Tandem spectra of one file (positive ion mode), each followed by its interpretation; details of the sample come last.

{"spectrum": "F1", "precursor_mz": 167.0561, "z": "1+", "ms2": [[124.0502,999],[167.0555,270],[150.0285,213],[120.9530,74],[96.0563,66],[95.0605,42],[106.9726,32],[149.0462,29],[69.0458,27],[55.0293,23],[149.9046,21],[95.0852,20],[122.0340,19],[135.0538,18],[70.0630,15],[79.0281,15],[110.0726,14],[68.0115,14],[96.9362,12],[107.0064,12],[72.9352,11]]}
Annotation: C6H7N4O2+; most likely C6H6N4O2 as [M+H]+. No structure assigned. This scan alone may not settle the call. Eluted at 3.4 min.
Structure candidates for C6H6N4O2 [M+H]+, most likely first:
  3-Methylxanthine, Cn1c(=O)[nH]c(=O)c2[nH]cnc21: 19%
  9-Methylxanthine, Cn1cnc2c(=O)[nH]c(=O)[nH]c21: 8%
  7-methylxanthine, Cn1cnc2nc(O)nc(O)c21: 7%
  7-methyl-3,9-dihydropurine-2,8-dione, Cn1c(=O)[nH]c2[nH]c(=O)ncc21: 5%
  something else: 61%
Peak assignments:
  m/z 95.0605 C5H7N2+ loss of CN2O2
  m/z 96.0563 C4H6N3+ loss of C2HNO2
  m/z 124.0502 C5H6N3O+ loss of HNCO
  m/z 167.0555 C6H7N4O2+ precursor

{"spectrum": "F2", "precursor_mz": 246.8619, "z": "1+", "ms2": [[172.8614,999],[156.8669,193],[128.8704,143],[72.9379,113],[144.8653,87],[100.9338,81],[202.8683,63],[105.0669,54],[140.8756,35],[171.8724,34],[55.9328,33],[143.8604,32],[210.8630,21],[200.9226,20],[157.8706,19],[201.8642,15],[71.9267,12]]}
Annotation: Reads as inorganic or metal-containing ion. Eluted at 0.6 min.

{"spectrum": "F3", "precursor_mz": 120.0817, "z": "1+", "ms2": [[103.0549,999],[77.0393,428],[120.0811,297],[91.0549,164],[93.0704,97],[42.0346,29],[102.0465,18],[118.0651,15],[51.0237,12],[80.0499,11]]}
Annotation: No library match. Formula: undetermined. Mass differences fit NH3 to 103.0549. Small ions: 93.0704 C7H9+. Eluted at 3.6 min.

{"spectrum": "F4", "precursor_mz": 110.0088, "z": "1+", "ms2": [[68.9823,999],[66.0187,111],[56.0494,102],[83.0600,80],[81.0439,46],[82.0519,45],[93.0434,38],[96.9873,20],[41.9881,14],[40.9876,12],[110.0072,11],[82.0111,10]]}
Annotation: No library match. Formula: undetermined. Mass differences fit CO2 to 66.0187. Eluted at 0.9 min.

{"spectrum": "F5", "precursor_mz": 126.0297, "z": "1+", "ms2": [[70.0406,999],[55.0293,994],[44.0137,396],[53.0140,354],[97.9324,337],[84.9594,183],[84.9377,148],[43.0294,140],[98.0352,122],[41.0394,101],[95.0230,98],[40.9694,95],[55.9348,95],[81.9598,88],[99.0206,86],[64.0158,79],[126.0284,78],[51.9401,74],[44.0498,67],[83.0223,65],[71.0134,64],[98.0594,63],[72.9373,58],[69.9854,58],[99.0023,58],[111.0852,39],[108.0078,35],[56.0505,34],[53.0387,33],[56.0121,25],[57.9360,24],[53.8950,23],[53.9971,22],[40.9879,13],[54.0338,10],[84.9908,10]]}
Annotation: Ion formula probably C4H4N3O2+. The call may need more than this one scan. Eluted at 1.9 min.
Structure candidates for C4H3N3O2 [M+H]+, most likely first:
  5-iminopyrimidine-2,4-dione, N=C1C=NC(=O)NC1=O: 8%
  NC1=NC(=O)C(=O)N=C1 (in silico): 3%
  something else: 89%
Peak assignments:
  m/z 44.0137 CH2NO+ loss of C3H2N2O
  m/z 53.0140 C2HN2+ loss of C2H3NO2
  m/z 55.0293 C2H3N2+ loss of C2HNO2
  m/z 71.0134 C3H3O2+ loss of CHN3
  m/z 98.0352 C3H4N3O+ loss of CO
  m/z 126.0284 C4H4N3O2+ precursor

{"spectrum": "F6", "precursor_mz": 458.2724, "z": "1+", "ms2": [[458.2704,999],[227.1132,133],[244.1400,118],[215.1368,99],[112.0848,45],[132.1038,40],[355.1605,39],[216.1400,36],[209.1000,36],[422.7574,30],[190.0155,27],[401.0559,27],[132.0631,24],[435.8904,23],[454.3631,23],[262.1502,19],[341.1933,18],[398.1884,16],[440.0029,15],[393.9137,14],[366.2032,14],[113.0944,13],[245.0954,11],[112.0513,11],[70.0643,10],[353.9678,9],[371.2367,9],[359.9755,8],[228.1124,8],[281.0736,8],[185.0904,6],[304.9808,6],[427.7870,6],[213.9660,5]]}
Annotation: Ion formula probably C19H36N7O6+. Eluted at 3.3 min.
Peak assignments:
  m/z 70.0643 C4H8N+
  m/z 227.1132 C9H15N4O3+
  m/z 228.1124 C13H14N3O+
  m/z 244.1400 C9H18N5O3+
  m/z 262.1502 C9H20N5O4+
  m/z 341.1933 C14H25N6O4+
  m/z 355.1605 C15H23N4O6+
  m/z 398.1884 C16H26N6O6+•
  m/z 458.2704 C19H36N7O6+ precursor

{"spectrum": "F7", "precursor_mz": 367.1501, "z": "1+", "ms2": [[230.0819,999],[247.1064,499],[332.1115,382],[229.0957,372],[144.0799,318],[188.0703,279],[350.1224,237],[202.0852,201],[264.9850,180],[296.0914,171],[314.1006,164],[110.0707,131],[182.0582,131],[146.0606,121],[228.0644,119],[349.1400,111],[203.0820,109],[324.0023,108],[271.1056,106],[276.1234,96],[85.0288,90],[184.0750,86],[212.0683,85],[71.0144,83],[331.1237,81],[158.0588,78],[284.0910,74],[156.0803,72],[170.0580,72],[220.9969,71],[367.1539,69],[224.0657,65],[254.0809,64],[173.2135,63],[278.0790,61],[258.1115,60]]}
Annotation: Likely 1-beta-D-Glucopyranosyl-L-tryptophan, NC(Cc1cn(C2OC(CO)C(O)C(O)C2O)c2ccccc12)C(=O)O or a close isomer (C17H22N2O7, [M+H]+). Eluted at 3.4 min.
Structure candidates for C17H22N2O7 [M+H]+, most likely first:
  Tryptophan 2-C-mannoside, NC(Cc1c(C2OC(CO)C(O)C(O)C2O)[nH]c2ccccc12)C(=O)O: 30%
  O=C(O)C1Cc2c([nH]c3ccccc23)C(C(O)C(O)C(O)C(O)CO)N1: 12%
  1-beta-D-Glucopyranosyl-L-tryptophan, NC(Cc1cn(C2OC(CO)C(O)C(O)C2O)c2ccccc12)C(=O)O: 10%
  something else: 48%
Peak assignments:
  m/z 85.0288 C4H5O2+
  m/z 144.0799 C10H10N+
  m/z 146.0606 C9H8NO+
  m/z 156.0803 C11H10N+
  m/z 158.0588 C10H8NO+
  m/z 184.0750 C12H10NO+
  m/z 188.0703 C11H10NO2+
  m/z 202.0852 C12H12NO2+
  m/z 203.0820 C11H11N2O2+
  m/z 229.0957 C13H13N2O2+
  m/z 230.0819 C13H12NO3+
  m/z 247.1064 C13H15N2O3+
  m/z 254.0809 C15H12NO3+
  m/z 258.1115 C15H16NO3+
  m/z 271.1056 C12H17NO6+•
  m/z 276.1234 C15H18NO4+ loss of C2H5NO3
  m/z 284.0910 C16H14NO4+ loss of CH9NO3
  m/z 296.0914 C17H14NO4+ loss of H9NO3
  m/z 314.1006 C17H16NO5+ loss of 2 H2O + NH3
  m/z 332.1115 C17H18NO6+ loss of H2O + NH3
  m/z 349.1400 C17H21N2O6+ loss of H2O
  m/z 350.1224 C17H20NO7+ loss of NH3

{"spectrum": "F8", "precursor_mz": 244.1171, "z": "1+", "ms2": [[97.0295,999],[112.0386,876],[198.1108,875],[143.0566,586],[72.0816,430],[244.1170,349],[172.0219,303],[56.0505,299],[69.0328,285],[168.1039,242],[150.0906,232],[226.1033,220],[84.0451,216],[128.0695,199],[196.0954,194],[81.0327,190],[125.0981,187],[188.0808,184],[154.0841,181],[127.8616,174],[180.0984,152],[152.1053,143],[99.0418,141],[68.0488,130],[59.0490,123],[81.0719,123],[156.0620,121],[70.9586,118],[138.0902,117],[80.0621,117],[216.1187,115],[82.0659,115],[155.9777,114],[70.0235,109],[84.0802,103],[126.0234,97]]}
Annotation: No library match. Formula: undetermined. Mass differences fit CH2O2 to 198.1108. Small ions: 112.0386 C5H6NO2+, 84.0802 C5H10N+, 68.0488 C4H6N+, 59.0490 C3H7O+. Eluted at 1.9 min.

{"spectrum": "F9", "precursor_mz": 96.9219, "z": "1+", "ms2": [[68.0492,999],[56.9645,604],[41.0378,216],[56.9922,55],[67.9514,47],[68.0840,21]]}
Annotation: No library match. Formula: undetermined. Eluted at 1.2 min.

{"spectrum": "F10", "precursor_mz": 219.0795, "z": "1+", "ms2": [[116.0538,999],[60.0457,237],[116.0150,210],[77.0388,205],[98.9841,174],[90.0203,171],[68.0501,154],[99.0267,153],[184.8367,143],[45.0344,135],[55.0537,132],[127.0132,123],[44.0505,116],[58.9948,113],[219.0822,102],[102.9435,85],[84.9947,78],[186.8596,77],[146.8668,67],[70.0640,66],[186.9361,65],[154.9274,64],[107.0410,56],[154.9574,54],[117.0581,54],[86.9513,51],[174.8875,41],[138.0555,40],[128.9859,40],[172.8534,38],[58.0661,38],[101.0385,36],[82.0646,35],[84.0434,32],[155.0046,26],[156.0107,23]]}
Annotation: The ion is C8H15N2O3S+. This scan alone may not settle the call. Eluted at 3.9 min.

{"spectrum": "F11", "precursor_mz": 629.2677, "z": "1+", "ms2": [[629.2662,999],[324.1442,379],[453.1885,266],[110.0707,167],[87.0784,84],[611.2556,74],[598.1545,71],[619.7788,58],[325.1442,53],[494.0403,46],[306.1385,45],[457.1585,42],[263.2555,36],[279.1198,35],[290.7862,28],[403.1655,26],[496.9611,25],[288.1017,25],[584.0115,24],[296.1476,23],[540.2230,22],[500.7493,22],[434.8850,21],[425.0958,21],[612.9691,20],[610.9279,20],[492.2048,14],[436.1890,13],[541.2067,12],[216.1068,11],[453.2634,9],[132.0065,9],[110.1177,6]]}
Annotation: C28H37N8O9+; most likely C28H36N8O9 as [M+H]+. No structure assigned. Class: Polypeptides. This scan alone may not settle the call. Eluted at 4.0 min.
Structure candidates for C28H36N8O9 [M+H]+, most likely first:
  CC(NC(=O)C(CO)NC(=O)C(CCC(=O)O)NC(=O)C(Cc1c[nH]c2ccccc12)NC(=O)C(N)Cc1cnc[nH]1)C(=O)O (in silico): 18%
  something else: 82%
Peak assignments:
  m/z 110.0707 C5H8N3+
  m/z 279.1198 C11H15N6O3+
  m/z 288.1017 C19H14NO2+
  m/z 611.2556 C28H35N8O8+ loss of H2O
  m/z 629.2662 C28H37N8O9+ precursor

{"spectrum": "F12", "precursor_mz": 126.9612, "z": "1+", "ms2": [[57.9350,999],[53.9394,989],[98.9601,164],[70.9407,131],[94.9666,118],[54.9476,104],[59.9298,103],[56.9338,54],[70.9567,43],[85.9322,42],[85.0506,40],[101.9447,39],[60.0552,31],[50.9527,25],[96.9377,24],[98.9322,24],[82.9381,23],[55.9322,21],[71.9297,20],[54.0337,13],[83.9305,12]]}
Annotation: Reads as inorganic or metal-containing ion. Eluted at 0.6 min.

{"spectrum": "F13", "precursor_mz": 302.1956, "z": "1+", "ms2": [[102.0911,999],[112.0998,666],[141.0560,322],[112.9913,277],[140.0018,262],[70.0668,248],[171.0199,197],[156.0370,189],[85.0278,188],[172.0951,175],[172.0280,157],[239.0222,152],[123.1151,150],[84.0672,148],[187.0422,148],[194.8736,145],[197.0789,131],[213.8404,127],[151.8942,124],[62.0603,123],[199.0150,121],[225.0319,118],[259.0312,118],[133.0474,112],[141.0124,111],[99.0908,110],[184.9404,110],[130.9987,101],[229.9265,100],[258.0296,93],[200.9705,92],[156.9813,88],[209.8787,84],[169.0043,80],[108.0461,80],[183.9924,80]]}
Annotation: Ion formula probably C15H28NO5+. This scan alone may not settle the call. Some main peaks are unassigned, so the spectrum may be mixed. Eluted at 4.1 min.

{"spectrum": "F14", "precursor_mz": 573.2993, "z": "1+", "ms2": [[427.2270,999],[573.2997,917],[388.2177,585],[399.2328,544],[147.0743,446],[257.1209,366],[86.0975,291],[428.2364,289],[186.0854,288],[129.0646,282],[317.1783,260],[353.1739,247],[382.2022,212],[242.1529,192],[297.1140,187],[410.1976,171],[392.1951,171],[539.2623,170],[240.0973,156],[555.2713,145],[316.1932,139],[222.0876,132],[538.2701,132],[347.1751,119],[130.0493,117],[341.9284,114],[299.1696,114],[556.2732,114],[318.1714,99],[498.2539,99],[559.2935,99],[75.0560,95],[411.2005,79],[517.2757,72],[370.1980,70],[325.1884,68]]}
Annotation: Tentatively CCC(C)C(NC(=O)CNC(=O)C(N)CCC(N)=O)C(=O)NC(C)C(=O)NCC(=O)NC(CCC(N)=O)C(=O)O or a related isomer (C23H40N8O9, [M+H]+). Eluted at 4.1 min.
Peak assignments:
  m/z 75.0560 C2H7N2O+
  m/z 130.0493 C5H8NO3+
  m/z 222.0876 C10H12N3O3+
  m/z 240.0973 C10H14N3O4+
  m/z 242.1529 C16H20NO+
  m/z 316.1932 C8H26N7O6+
  m/z 317.1783 C8H25N6O7+
  m/z 318.1714 C7H24N7O7+
  m/z 382.2022 C12H28N7O7+
  m/z 388.2177 C16H30N5O6+
  m/z 410.1976 C13H28N7O8+
  m/z 498.2539 C22H36N5O8+ loss of CH5N3O
  m/z 556.2732 C23H38N7O9+ loss of NH3
  m/z 573.2997 C23H41N8O9+ precursor

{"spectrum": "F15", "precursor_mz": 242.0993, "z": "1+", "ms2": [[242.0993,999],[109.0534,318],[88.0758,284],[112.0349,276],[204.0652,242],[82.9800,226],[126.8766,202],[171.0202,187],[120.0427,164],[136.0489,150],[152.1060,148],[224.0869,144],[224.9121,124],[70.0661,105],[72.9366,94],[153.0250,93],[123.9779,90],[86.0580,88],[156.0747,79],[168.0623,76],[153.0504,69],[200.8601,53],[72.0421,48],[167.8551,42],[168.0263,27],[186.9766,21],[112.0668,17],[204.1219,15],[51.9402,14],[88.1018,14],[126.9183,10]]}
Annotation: Ion formula probably C9H17NNaO5+. This scan alone may not settle the call. Eluted at 4.1 min.

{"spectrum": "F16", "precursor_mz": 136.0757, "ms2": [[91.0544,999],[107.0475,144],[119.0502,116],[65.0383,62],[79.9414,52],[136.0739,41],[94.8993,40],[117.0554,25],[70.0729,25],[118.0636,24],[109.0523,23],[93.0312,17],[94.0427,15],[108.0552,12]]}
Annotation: Ion formula probably C8H10NO+. The call may need more than this one scan. Eluted at 2.6 min.
Peak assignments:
  m/z 65.0383 C5H5+ loss of C3H5NO
  m/z 91.0544 C7H7+ loss of CH3NO
  m/z 136.0739 C8H10NO+ precursor

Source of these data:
Organism: Homo sapiens
Acquired on: 6545 Q-TOF LC/MS
Study: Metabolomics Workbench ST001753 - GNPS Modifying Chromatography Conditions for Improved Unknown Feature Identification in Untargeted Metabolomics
Tags: GNPS
